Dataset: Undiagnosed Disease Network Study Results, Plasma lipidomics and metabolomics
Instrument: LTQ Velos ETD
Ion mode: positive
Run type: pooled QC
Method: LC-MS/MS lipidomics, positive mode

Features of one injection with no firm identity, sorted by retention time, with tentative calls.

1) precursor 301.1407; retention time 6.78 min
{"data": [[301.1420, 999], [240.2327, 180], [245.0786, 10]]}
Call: The ion is C16H22NaO4+. Another ion of the same compound would help confirm this.

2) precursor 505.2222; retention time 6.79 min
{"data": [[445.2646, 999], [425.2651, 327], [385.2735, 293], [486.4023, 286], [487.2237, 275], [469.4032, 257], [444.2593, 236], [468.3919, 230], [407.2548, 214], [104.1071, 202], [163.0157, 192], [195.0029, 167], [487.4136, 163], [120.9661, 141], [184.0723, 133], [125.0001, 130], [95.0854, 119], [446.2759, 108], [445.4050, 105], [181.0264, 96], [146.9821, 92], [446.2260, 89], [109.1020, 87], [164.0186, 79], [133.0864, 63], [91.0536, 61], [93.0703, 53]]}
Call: Mass differences fit SO3 to 425.2651. By mass alone: 133.0864 C6H13O3+, 109.1020 C8H13+, 104.1071 C5H14NO+, 95.0854 C7H11+, 93.0703 C7H9+, 91.0536 C7H7+. Commonly read as 104.1071 (choline), though other structures fit. No formula scored well. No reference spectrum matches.

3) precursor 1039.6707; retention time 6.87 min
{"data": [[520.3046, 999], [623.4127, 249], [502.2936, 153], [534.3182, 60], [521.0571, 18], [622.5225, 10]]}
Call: Best ion formula, uncertain: C52H101N2O14P2+. A better scan would help confirm this. Much of the strong signal is not assigned to this ion.

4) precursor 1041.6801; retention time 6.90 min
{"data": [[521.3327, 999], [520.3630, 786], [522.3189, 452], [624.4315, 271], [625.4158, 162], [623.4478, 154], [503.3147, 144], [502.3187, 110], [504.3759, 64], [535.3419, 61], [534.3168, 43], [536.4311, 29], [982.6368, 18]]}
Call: Best ion formula, uncertain: C52H101N2O14P2+. What was isolated is the M+2 isotope of that ion.

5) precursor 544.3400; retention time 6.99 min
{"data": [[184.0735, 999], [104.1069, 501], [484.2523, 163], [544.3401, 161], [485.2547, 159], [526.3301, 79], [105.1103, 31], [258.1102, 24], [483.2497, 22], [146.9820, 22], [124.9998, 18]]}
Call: Likely the lipid LPC 20:4 (C28H50NO7P, [M+H]+). Estimated probability 0.75.
Annotated peaks: 544.3401 = precursor; 526.3301 = C28H49NO6P+ (H2O lost); 184.0735 = C5H15NO4P+; 104.1069 = C5H14NO+

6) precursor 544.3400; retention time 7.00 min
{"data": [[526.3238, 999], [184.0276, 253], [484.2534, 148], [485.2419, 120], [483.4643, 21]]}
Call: Best ion formula, uncertain: C28H51NO7P+. A better scan would help confirm this.

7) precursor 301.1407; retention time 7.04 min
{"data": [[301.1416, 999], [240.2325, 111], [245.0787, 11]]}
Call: The ion is C16H22NaO4+. Another ion of the same compound would help confirm this.

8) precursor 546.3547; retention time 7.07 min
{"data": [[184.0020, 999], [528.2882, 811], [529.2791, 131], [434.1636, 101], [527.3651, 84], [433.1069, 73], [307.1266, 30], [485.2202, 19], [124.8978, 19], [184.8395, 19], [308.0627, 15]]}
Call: The ion is C28H53NO7P+. A better scan would help confirm this. Much of the strong signal is not assigned to this ion.

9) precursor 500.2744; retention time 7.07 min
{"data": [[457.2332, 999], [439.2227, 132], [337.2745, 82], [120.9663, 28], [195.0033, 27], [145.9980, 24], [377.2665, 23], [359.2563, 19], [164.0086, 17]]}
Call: A weak lead: LPE 18:2, C23H44NO7P, [M+Na]+. Estimated probability 0.53.
Annotated peaks: 457.2332 = C21H39NaO7P+ (C2H5N lost); 439.2227 = C21H37NaO6P+ (C2H7NO lost); 337.2745 = C21H37O3+ (C2H7NNaO4P lost)

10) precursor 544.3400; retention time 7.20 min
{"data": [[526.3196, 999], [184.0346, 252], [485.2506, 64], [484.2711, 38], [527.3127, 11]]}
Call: The ion is C28H51NO7P+. A better scan would help confirm this. Much of the strong signal is not assigned to this ion.

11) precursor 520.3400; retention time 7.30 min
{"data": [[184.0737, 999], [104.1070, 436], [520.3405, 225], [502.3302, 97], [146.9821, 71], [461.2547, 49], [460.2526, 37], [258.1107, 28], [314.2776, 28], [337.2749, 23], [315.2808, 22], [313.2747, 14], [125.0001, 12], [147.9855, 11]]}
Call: Ion C26H51NO7P+, likely [M+H]+ of C26H50NO7P; structure open. Estimated probability 0.96.
Annotated peaks: 520.3405 = precursor; 502.3302 = C26H49NO6P+ (H2O lost); 184.0737 = C5H15NO4P+; 104.1070 = C5H14NO+

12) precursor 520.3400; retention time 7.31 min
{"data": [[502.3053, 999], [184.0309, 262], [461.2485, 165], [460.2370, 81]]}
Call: A weak lead: LPC 18:2, C26H50NO7P, [M+H]+. A better scan would help confirm this. Estimated probability 0.53.
Annotated peaks: 502.3053 = C26H47O7P+•

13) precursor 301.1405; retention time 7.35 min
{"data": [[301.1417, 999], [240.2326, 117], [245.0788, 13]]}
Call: The ion is C16H22NaO4+. Another ion of the same compound would help confirm this.

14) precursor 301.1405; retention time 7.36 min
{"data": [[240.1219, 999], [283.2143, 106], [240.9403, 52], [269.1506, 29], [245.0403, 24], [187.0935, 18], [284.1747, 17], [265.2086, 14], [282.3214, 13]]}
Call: The ion is C16H22NaO4+. Another ion of the same compound would help confirm this. Much of the strong signal is not assigned to this ion.

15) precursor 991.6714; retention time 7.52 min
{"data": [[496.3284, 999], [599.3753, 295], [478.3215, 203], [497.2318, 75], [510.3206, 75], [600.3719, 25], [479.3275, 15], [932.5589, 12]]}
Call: The ion is C48H101N2O14P2+. A better scan would help confirm this. Estimated probability 0.96.
Annotated peaks: 478.3215 = C24H50NO4P2+

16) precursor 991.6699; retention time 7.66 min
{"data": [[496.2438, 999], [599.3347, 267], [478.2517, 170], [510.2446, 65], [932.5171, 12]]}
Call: The ion is C48H101N2O14P2+. A better scan would help confirm this. Estimated probability 0.97.
Annotated peaks: 496.2438 = C18H44NO10P2+

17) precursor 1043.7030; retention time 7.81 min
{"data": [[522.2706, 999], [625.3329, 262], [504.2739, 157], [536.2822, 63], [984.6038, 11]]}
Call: The ion is C52H105N2O14P2+. A better scan would help confirm this. Much of the strong signal is not assigned to this ion.

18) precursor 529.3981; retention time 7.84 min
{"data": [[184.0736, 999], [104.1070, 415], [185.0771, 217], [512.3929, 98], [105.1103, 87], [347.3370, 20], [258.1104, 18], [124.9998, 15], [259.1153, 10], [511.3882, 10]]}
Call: By mass alone: 104.1070 C5H14NO+. Commonly read as 104.1070 (choline), though other structures fit. Candidate ion formulas, none certain: C25H58N2O7P+ (score 0.15, explains 74%). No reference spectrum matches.

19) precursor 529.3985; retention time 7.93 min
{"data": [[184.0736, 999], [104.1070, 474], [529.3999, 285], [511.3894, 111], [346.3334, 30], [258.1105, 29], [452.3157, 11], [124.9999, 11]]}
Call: Mass differences fit H2O to 511.3894. Candidate ion formulas, none certain: C32H53N2O4+ (score 0.71, explains 89%); C25H58N2O7P+ (score 0.27, explains 100%). Top candidate: [M+H]+ of C32H52N2O4. Under C32H53N2O4+: main product ions: 511.3894 C32H51N2O3+, 104.1070 C5H14NO+. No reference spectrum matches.
